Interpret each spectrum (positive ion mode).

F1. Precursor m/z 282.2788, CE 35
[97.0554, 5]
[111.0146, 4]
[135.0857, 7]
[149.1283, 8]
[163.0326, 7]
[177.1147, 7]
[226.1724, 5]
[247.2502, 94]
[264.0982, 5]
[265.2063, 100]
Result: Ion formula probably C18H36NO+. Much of the strong signal is not assigned to this ion. Retention 89.4 min.

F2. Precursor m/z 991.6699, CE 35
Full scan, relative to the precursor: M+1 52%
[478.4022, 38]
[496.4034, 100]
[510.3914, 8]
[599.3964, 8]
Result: A weak lead: LPC 16:0, C24H50NO7P, [2M+H]+. This ion alone may not settle the call. (p = 0.65). Retention 89.4 min.
Fragment ions: 599.3964 = C28H61N2O7P2+ | 510.3914 = C26H57NO6P+ | 496.4034 = C26H60NO3P2+ | 478.4022 = C26H57NO4P+

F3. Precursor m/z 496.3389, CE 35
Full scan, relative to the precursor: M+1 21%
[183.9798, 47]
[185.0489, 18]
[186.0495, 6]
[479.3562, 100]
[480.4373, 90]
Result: Ion formula probably C24H51NO7P+. Much of the strong signal is not assigned to this ion. Retention 89.5 min.

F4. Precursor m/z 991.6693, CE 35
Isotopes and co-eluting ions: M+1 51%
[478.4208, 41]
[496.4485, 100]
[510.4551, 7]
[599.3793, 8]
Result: A weak lead: LPC 16:0, C24H50NO7P, [2M+H]+. This ion alone may not settle the call. (p = 0.65). Retention 89.5 min.

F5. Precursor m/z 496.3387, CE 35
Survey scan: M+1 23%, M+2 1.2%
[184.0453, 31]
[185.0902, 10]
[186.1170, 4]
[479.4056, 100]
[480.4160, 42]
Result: Ion formula probably C24H51NO7P+. Much of the strong signal is not assigned to this ion. Retention 89.5 min.

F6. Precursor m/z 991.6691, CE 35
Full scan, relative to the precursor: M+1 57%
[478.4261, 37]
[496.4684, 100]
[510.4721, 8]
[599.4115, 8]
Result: Ion formula probably C48H101N2O14P2+. This ion alone may not settle the call. Retention 89.5 min.

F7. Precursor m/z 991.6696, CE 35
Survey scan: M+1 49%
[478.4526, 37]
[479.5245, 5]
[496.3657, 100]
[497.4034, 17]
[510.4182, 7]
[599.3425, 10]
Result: A weak lead: LPC 16:0, C24H50NO7P, [2M+H]+. This ion alone may not settle the call. (p = 0.65). Retention 89.5 min.
Fragment ions: 599.3425 = C23H57N2O11P2+

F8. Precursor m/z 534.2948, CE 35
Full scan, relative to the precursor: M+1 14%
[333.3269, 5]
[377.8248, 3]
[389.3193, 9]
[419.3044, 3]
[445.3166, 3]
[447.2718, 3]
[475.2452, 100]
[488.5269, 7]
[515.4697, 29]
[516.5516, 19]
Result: Ion formula probably C24H50KNO7P+. This ion alone may not settle the call. (p = 0.73). Retention 89.6 min.
Fragment ions: 389.3193 = C22H46O3P+

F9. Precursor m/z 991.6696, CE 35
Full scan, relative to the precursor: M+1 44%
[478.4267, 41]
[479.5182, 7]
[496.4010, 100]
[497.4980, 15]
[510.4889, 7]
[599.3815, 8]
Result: A weak lead: LPC 16:0, C24H50NO7P, [2M+H]+. This ion alone may not settle the call. (p = 0.60). Retention 89.6 min.
Fragment ions: 599.3815 = C29H61O8P2+ | 510.4889 = C32H64NO3+ | 496.4010 = C29H54NO5+ | 479.5182 = C33H67O+ | 478.4267 = C30H56NO3+

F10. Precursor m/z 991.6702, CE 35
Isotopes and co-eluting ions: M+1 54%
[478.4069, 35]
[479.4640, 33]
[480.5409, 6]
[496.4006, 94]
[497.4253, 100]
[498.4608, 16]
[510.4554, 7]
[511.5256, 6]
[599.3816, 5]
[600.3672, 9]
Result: Ion formula probably C48H101N2O14P2+. This ion alone may not settle the call. (p = 0.69). Retention 89.6 min.
Fragment ions: 599.3816 = C29H61O8P2+ | 511.5256 = C37H67+ | 496.4006 = C29H54NO5+

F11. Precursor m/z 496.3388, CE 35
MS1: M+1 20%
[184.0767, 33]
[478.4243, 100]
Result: Ion formula probably C24H51NO7P+. A better scan would help confirm this. Much of the strong signal is not assigned to this ion. Retention 89.6 min.

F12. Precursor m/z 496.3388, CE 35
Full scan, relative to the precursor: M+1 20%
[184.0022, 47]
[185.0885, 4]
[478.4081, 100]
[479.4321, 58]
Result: Ion formula probably C24H51NO7P+. A better scan would help confirm this. Much of the strong signal is not assigned to this ion. Retention 89.6 min.

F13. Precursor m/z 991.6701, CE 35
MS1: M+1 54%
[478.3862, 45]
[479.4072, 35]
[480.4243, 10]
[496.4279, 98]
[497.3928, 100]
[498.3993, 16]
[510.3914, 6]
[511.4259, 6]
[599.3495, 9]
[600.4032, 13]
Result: Ion formula probably C48H101N2O14P2+. This ion alone may not settle the call. (p = 0.69). Retention 89.7 min.
Fragment ions: 599.3495 = C28H57O9P2+ | 510.3914 = C26H57NO6P+ | 479.4072 = C25H55N2O6+

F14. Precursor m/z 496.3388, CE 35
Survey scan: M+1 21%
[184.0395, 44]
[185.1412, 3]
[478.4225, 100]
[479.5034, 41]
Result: Ion formula probably C24H51NO7P+. A better scan would help confirm this. Much of the strong signal is not assigned to this ion. Retention 89.7 min.

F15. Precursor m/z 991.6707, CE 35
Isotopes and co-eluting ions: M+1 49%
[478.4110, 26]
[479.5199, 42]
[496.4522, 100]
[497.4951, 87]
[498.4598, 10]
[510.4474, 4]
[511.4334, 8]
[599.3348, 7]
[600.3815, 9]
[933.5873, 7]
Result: Ion formula probably C48H101N2O14P2+. This ion alone may not settle the call. (p = 0.70). Retention 89.7 min.
Fragment ions: 600.3815 = C28H60NO8P2+ | 496.4522 = C34H58NO+ | 479.5199 = C33H67O+ | 478.4110 = C26H56NO6+

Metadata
Listed for the study as a whole: Petroselinum crispum, blank sample
Instrument: LTQ-FT (Thermo Fisher Scientific)
Sample: organism: Petroselinum crispum; treatment: cultivation shelf grown; cultivar: Paramount; tissue: shoot
Project: LC-MS analysis of parsley
